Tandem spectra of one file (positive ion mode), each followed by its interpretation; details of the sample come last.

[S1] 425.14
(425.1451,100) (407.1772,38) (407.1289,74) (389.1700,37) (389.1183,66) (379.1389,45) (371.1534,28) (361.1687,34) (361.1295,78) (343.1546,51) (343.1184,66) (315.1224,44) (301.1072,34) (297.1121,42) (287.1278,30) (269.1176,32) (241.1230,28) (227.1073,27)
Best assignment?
Reads as calcium adduct ion (CaC15H31NO8S+). This scan alone may not settle the call. Confidence 0.67. RT = 255 s

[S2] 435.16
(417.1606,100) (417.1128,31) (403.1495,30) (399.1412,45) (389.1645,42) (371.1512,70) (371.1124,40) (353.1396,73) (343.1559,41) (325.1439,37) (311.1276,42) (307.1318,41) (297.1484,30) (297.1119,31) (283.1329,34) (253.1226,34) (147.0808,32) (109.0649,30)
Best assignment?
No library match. No confident formula. RT = 268 s

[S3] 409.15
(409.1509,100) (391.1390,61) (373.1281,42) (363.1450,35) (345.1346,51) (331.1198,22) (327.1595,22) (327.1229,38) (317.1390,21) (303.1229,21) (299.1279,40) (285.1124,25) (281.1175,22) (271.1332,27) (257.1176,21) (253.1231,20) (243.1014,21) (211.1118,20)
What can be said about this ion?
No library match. No confident formula. RT = 267 s

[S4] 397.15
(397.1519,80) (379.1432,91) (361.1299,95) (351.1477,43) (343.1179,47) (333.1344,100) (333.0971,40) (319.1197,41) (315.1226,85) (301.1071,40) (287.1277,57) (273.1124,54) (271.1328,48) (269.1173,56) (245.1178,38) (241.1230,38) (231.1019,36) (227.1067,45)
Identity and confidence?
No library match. No confident formula. RT = 238 s

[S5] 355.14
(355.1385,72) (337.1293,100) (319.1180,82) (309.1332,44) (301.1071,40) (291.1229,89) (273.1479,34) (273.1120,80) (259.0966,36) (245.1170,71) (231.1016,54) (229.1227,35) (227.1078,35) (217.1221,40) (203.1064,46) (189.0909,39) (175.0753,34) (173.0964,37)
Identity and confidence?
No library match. No confident formula. RT = 253 s

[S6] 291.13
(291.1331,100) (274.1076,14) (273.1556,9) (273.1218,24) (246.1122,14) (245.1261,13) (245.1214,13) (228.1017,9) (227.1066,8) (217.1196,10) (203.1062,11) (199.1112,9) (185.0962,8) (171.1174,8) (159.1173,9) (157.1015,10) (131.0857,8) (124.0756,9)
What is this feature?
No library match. No confident formula. Low-mass fragments fit 131.0857 C10H11+. RT = 250 s

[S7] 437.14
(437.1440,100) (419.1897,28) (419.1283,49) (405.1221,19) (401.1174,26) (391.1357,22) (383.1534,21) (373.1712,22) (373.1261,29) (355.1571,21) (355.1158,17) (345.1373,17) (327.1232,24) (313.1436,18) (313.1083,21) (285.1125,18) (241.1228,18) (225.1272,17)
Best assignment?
Reads as metal adduct ion. Confidence 0.80. RT = 251 s

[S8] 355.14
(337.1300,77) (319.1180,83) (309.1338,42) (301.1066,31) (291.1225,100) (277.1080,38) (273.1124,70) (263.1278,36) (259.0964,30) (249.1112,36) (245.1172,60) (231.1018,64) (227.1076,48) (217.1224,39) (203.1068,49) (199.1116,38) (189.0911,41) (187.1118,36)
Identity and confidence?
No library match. No confident formula. RT = 260 s

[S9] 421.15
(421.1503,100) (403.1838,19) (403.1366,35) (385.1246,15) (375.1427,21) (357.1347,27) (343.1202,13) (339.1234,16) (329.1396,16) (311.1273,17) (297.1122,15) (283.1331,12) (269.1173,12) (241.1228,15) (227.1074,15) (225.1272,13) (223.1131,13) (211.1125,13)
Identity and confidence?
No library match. No confident formula. RT = 259 s

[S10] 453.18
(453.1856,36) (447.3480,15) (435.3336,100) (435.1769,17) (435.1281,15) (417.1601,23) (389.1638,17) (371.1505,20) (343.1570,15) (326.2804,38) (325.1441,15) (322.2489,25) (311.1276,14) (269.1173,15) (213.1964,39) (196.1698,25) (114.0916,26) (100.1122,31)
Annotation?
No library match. No confident formula. Low-mass fragments fit 100.1122 C6H14N+. RT = 270 s

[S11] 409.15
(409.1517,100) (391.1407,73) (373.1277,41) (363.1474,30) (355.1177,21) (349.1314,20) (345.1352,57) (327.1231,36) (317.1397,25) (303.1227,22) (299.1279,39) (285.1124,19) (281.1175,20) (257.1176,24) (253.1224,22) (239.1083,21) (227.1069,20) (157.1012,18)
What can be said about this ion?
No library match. No confident formula. RT = 246 s

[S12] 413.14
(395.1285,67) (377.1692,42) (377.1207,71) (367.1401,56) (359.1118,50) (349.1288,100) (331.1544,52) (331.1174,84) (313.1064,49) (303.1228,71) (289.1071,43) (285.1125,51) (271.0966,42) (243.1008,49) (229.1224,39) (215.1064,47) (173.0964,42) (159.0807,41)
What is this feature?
Reads as calcium adduct ion (CaC14H31NO8S+). This scan alone may not settle the call. Confidence 0.84. RT = 246 s

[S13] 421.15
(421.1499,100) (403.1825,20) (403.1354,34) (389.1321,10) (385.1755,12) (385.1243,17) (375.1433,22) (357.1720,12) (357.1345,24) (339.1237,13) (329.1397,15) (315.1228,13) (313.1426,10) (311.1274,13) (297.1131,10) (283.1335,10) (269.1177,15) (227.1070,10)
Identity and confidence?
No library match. No confident formula. RT = 267 s

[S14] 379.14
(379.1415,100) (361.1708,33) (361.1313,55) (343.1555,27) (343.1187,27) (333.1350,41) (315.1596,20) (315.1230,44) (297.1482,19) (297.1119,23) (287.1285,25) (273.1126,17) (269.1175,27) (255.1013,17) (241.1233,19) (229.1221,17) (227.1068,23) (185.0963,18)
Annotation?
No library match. No confident formula. RT = 253 s

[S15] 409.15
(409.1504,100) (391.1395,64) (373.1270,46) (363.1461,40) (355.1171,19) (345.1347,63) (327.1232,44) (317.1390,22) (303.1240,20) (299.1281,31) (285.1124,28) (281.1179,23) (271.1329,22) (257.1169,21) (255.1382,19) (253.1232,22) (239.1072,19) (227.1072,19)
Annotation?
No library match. No confident formula. RT = 258 s

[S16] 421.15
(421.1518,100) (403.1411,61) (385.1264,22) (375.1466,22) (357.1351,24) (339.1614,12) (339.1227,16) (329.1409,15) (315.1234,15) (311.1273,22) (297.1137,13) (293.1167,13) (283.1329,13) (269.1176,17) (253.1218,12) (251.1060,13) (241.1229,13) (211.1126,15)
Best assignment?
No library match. No confident formula. RT = 238 s

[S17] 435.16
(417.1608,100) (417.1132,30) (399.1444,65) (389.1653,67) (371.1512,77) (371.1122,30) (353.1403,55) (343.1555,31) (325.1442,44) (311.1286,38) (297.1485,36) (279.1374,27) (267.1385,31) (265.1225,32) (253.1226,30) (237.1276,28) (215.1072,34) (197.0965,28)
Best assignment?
Reads as metal adduct ion. Confidence 0.55. RT = 262 s

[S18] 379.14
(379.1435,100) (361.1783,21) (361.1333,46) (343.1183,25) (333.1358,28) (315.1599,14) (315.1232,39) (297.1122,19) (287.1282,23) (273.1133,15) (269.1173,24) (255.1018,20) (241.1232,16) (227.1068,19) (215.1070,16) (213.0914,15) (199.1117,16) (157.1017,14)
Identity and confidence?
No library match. No confident formula. RT = 234 s

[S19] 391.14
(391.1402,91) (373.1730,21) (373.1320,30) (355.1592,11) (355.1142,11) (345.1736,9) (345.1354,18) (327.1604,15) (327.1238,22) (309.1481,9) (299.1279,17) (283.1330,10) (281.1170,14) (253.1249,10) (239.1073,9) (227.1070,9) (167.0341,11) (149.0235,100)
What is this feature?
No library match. No confident formula. RT = 257 s

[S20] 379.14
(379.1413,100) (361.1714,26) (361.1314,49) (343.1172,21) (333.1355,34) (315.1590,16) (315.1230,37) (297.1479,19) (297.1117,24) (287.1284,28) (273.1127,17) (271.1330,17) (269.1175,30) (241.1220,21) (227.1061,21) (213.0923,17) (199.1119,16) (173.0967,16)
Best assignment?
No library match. No confident formula. RT = 247 s

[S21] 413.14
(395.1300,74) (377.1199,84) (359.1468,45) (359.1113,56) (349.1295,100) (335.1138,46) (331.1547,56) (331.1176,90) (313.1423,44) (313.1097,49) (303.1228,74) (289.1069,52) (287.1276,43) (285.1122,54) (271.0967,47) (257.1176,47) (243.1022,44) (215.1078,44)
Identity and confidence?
Reads as calcium adduct ion (CaC14H31NO8S+). This scan alone may not settle the call. Confidence 0.84. RT = 252 s

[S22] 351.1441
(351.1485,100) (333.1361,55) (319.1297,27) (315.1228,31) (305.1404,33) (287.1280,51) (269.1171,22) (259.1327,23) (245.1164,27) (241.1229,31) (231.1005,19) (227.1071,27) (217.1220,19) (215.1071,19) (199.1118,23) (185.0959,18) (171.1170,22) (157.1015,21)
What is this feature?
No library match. No confident formula. Low-mass fragments fit 171.1170 C13H15+. RT = 260 s

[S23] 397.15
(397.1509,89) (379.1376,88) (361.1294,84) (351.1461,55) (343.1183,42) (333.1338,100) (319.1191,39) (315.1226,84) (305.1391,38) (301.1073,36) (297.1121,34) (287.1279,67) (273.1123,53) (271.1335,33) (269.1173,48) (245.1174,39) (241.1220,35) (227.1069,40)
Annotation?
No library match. No confident formula. RT = 262 s

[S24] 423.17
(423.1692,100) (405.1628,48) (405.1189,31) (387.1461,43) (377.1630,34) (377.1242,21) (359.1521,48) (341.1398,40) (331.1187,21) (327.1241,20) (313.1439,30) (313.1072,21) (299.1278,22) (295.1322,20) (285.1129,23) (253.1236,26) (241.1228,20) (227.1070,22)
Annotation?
Reads as metal adduct ion. Confidence 0.84. RT = 265 s

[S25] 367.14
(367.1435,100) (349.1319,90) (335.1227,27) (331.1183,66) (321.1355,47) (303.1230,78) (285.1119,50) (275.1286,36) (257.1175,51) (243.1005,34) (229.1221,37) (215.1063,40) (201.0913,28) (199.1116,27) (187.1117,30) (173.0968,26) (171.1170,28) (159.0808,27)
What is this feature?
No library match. No confident formula. Low-mass fragments fit 171.1170 C13H15+. RT = 235 s

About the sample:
Source given for the study: environmental samples
Mass spectrometer: Q Exactive
Study design: Non-targeted LC-MS/MS of solid-phase extracted (PPL) dissolved organic matter from marine community metabolomes of the California Current Ecosystem. The runs are field samples along a cruise, with blanks and QC runs; no experimental contrast is designed.
Run details: material: seawater dissolved organic matter; latitude and longitude as deposited: 34.85 N, 121.52 W; extract: PPL solid-phase extraction, methanol elution; method: C18 reverse phase, positive ESI, Q Exactive
Title: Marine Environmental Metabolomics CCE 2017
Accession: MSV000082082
